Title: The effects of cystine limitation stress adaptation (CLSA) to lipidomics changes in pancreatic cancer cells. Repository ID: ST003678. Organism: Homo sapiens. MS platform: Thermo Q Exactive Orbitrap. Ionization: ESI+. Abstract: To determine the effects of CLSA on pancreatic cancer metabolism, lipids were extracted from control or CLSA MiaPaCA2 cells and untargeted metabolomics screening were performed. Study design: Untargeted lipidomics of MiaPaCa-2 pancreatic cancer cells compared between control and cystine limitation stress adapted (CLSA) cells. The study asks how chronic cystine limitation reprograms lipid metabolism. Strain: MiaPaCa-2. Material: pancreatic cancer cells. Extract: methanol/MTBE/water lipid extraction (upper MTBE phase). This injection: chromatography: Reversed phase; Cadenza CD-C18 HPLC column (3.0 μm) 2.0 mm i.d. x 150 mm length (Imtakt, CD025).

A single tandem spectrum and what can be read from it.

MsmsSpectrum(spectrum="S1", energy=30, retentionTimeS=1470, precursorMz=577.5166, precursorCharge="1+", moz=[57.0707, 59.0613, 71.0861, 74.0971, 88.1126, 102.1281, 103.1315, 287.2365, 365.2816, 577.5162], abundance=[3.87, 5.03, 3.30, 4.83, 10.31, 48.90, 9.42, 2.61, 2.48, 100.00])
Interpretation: Ion formula C35H70NaO4+; adduct and structure open. This ion alone may not settle the call.
